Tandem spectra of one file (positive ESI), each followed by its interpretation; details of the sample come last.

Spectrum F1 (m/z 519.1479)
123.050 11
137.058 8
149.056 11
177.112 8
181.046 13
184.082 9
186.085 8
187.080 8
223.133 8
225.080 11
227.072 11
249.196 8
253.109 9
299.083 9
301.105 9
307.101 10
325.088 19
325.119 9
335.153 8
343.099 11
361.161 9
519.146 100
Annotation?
Best ion formula, uncertain: C23H28NaO12+. This ion alone may not settle the call. tR 3.5 min.

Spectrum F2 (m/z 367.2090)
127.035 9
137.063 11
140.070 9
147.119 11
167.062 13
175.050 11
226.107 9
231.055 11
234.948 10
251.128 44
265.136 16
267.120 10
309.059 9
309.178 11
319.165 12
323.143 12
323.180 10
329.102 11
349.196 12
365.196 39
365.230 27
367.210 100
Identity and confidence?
Best ion formula, uncertain: C18H32NaO6+. This scan alone may not settle the call. tR 3.5 min.

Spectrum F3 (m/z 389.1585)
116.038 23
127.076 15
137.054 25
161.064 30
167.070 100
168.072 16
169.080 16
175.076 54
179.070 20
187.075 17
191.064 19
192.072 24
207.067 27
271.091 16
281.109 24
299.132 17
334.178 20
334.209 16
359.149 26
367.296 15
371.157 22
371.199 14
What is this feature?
Ion formula C21H25O7+; adduct and structure open. This scan alone may not settle the call. Much of the strong signal is not assigned to this ion. tR 3.5 min.

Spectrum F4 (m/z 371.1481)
157.061 11
159.082 12
160.049 11
161.063 26
167.070 100 C9H11O3+
168.074 12
175.076 36 C11H11O2+
187.073 24
199.071 12
203.069 12 C12H11O3+
231.078 12
250.100 14 C17H14O2+•
251.070 11 C16H11O3+
261.101 10
295.098 10 C18H15O4+ loss of C3H8O2
311.089 11 C18H15O5+ loss of C3H8O
321.107 21
341.140 65 C20H21O5+ loss of CH2O
342.145 23
351.276 10
353.134 21
369.222 19
Identity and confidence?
Best ion formula, uncertain: C21H23O6+. Confidence 0.90. tR 3.5 min.

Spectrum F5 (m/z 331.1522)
87.044 12 C4H7O2+
137.058 24
151.074 48
163.070 23
167.070 19 C9H11O3+
189.092 23
207.065 15 C11H11O4+
227.106 24 C15H15O2+
239.070 13
251.077 11
253.119 12
255.101 13 C16H15O3+ loss of C3H8O2
265.084 10 C17H13O3+ loss of C2H10O2
281.118 13 C18H17O3+ loss of CH6O2
283.104 11
285.105 25
287.127 100 C17H19O4+ loss of C2H4O
288.133 32 C17H20O4+•
295.186 25
310.196 10
313.144 75 C19H21O4+ loss of H2O
331.153 87 precursor
Which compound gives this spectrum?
Tentatively Tetrahydrosappanone A Trimethyl Ether, COc1ccc2c(c1)OCC(Cc1ccc(OC)c(OC)c1)C2O or a related isomer (C19H22O5, [M+H]+). Confidence 0.58. tR 3.6 min.
Candidates for C19H22O5 [M+H]+, with the chance of each: Tetrahydrosappanone A Trimethyl Ether, COc1ccc2c(c1)OCC(Cc1ccc(OC)c(OC)c1)C2O: 0.43; other: 0.57

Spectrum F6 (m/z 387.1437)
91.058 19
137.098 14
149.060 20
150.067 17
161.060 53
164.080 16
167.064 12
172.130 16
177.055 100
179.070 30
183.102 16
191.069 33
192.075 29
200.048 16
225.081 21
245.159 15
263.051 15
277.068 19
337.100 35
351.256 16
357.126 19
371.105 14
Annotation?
Likely formula C21H22O7 ([M+H]+, ion C21H23O7+). Much of the strong signal is not assigned to this ion. tR 3.6 min.

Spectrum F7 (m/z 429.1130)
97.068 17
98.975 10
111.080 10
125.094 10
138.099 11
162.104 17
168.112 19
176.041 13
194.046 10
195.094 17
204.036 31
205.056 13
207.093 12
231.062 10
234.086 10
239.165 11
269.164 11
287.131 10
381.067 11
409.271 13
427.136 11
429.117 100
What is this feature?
Best ion formula, uncertain: C20H22NaO9+. This scan alone may not settle the call. Much of the strong signal is not assigned to this ion. tR 3.6 min.

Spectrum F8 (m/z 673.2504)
127.037 6
137.060 4 C8H9O2+
177.059 5
181.049 100 C9H9O4+
182.053 39
199.060 10 C9H11O5+
281.126 6
287.058 4
309.088 8
313.091 16 C14H17O8+
314.097 5
325.095 5
331.151 11 C19H23O5+
332.159 5
332.182 4
343.107 41
343.152 6 C20H23O5+
344.113 8
347.122 5
355.159 5 C14H27O10+
367.123 5 C14H23O11+
421.167 7 C25H25O6+
What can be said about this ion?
Likely formula C34H40O14 ([M+H]+, ion C34H41O14+). Class: Tannins. Confidence 0.84. tR 3.7 min.

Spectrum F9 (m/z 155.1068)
81.032 5
93.071 4
95.049 14 C6H7O+ loss of C3H8O
95.085 63 C7H11+ loss of C2H4O2
96.089 15
109.101 16 C8H13+ loss of CH2O2
111.067 3
113.057 4
113.095 3 C7H13O+ loss of C2H2O
119.088 6
120.090 6
127.113 7
128.107 2
137.093 28
138.099 4
155.106 100 precursor
Annotation?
Likely formula C9H14O2 ([M+H]+, ion C9H15O2+). This scan alone may not settle the call. Confidence 0.86. tR 3.7 min.
Candidates for C9H14O2 [M+H]+, with the chance of each: 5-pent-1-enyloxolan-2-one, CCCC=CC1CCC(=O)O1: 0.13; 5-(3-methylbut-1-enyl)oxolan-2-one, CC(C)C=CC1CCC(=O)O1: 0.04; other: 0.83

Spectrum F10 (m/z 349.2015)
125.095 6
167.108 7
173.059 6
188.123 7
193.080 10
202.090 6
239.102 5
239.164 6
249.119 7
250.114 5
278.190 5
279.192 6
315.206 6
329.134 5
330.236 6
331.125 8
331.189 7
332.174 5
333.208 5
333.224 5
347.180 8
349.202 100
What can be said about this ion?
Best ion formula, uncertain: C20H29O5+. This scan alone may not settle the call. tR 3.7 min.

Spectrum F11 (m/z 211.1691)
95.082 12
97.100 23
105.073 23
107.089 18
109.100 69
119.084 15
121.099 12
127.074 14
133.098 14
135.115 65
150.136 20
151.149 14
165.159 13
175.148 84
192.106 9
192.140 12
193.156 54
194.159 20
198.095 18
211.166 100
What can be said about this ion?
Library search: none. No formula scored well. Neutral losses: 2 H2O to 175.148, C2H4O2 to 151.149. Low-mass fragments fit 151.149 C11H19+, 97.100 C7H13+. tR 3.7 min.

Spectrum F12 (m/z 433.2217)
107.049 9 C7H7O+
131.047 15
147.078 9
159.082 8
160.095 11
181.054 9
187.113 9
189.123 8
213.127 8 C15H17O+
235.096 9 C13H15O4+
249.078 9
307.170 100 C21H23O2+
308.171 16
349.188 29
350.189 13
361.179 29 C24H25O3+ loss of H8O4
362.186 11 C24H26O3+•
387.148 10
403.138 17
405.044 8
415.185 8
433.221 30 precursor
Best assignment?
Likely formula C24H32O7 ([M+H]+, ion C24H33O7+). This scan alone may not settle the call. Confidence 0.93. tR 3.8 min.

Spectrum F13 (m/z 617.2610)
134.065 58
165.065 81
177.105 50
179.113 63
214.906 100
232.129 80
236.063 65
243.184 65
252.094 69 C20H12+•
253.142 78
275.052 87 C12H12NaO6+
286.115 50 C15H19NaO4+•
296.068 56 C17H12O5+•
313.060 74
317.110 59
335.062 58 C12H15O11+
340.204 79 C22H28O3+•
367.115 76 C19H20NaO6+
373.138 50
381.133 79 C20H22NaO6+
417.221 78
494.143 52
What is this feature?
Best ion formula, uncertain: C30H42NaO12+. This scan alone may not settle the call. Confidence 0.71. tR 3.8 min.

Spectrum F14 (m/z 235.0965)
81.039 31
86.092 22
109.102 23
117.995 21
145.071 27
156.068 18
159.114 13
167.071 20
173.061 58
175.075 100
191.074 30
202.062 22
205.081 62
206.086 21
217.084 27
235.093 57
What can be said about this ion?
Ion formula C13H15O4+; adduct and structure open. tR 3.8 min.

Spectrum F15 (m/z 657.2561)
131.070 5 C6H11O3+
181.051 100 C9H9O4+
182.052 13
199.064 21
209.082 5 C11H13O4+
213.049 7
233.099 9
235.094 16
263.097 10
279.164 6
297.146 9
301.088 5
321.168 6 C18H25O5+
325.091 6 C15H17O8+
327.092 6 C11H19O11+
331.123 6 C11H23O11+
343.101 31 C15H19O9+
401.122 6 C21H21O8+
415.132 9
427.160 7 C20H27O10+
429.126 7
433.152 12 C22H25O9+
What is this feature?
Best ion formula, uncertain: C34H41O13+. This scan alone may not settle the call. Confidence 0.81. tR 3.9 min.

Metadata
Organism: Homo sapiens
Mass spectrometer: maXis
Preparation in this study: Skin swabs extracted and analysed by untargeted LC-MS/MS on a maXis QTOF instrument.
Material: skin swab
Clinical group: psoriasis
Dataset: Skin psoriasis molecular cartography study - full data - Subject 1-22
Keywords: Skin, Psoriasis
